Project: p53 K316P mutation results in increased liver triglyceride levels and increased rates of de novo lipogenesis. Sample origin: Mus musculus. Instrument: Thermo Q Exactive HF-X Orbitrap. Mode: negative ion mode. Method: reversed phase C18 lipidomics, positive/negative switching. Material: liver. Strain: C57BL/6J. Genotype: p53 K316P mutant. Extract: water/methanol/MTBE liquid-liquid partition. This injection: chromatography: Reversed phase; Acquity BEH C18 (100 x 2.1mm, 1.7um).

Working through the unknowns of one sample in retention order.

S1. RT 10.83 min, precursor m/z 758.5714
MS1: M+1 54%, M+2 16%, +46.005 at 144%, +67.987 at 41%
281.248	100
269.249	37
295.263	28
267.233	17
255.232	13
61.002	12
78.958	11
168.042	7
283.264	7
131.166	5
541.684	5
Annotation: Tentative composition C42H81NO8P-. Another ion of the same compound would help confirm this.

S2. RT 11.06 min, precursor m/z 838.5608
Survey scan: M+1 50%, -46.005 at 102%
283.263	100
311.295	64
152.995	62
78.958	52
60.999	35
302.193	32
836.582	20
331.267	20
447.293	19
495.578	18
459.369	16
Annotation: The ion is C46H81NO10P-. Another ion of the same compound would help confirm this.

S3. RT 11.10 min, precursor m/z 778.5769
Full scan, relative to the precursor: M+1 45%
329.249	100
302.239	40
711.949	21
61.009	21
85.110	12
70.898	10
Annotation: Tentative composition C45H81NO7P-.
Annotated peaks: 329.249 C22H33O2-

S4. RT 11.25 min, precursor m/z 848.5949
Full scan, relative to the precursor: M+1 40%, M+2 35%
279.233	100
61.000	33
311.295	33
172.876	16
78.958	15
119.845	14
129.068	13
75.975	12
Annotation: Tentative composition C46H88ClNO8P-.

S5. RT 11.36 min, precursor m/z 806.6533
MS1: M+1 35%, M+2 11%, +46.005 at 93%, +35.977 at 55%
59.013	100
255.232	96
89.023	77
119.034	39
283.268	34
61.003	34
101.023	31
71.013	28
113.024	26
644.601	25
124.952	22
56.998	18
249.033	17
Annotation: Tentative composition C48H88NO8-. Another ion of the same compound would help confirm this.

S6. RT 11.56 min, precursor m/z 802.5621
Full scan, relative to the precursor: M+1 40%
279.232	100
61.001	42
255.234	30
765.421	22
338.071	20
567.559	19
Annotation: The ion is C43H81NO10P-. A better scan would help confirm this.

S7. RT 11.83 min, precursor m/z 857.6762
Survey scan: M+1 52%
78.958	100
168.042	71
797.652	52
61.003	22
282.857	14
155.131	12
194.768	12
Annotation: Tentative composition C48H94N2O8P-. Another ion of the same compound would help confirm this.

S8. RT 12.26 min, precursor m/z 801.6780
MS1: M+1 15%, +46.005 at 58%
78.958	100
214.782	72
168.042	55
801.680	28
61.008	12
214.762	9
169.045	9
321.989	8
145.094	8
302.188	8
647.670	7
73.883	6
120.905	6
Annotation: Tentative composition C46H92N2O6P-. What was isolated is the M+2 isotope of that ion.

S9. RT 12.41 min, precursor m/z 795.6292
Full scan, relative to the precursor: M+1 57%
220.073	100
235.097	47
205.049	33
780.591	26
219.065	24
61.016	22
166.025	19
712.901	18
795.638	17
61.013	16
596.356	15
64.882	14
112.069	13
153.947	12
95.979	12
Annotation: Tentative composition C54H83O4-. A better scan would help confirm this.

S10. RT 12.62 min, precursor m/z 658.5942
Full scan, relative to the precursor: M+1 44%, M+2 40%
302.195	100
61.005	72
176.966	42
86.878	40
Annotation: Tentative composition C40H81ClNO3-. Another ion of the same compound would help confirm this. Much of the strong signal is not assigned to this ion.

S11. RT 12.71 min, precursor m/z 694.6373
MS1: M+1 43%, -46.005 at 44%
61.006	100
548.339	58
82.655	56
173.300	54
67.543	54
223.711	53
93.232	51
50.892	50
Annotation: Tentative composition C43H84NO5-. A better scan would help confirm this. Much of the strong signal is not assigned to this ion.

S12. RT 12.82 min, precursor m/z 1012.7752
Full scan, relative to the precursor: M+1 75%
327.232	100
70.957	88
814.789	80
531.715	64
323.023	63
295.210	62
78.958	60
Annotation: Tentatively the lipid PE 56:7 (C61H108NO8P, [M-H]-).

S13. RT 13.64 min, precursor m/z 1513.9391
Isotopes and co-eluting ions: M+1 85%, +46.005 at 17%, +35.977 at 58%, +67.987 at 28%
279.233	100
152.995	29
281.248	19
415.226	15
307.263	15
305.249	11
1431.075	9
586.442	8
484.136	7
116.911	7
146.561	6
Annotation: Tentatively the lipid CL 72:9 (C81H140O17P2, [M-H+HCOONa]-). Another ion of the same compound would help confirm this. (p = 0.54).
Annotated peaks: 152.995 CH7NaO5P-; 279.233 C16H32NaO2-; 281.248 C16H34NaO2-; 305.249 C20H33O2-; 307.263 C18H36NaO2-

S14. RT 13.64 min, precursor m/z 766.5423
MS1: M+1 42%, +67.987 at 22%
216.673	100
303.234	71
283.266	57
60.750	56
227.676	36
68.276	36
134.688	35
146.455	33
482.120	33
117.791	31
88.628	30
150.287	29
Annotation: The ion is C43H77NO8P-. A better scan would help confirm this. Much of the strong signal is not assigned to this ion.

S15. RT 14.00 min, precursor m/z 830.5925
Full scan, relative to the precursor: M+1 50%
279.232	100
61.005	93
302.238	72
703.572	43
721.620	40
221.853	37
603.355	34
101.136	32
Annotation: Tentative composition C45H85NO10P-.

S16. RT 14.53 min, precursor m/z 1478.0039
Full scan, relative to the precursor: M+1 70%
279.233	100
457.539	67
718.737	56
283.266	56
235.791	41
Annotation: Tentative composition C81H148NaO17P2-. Another ion of the same compound would help confirm this. Much of the strong signal is not assigned to this ion.
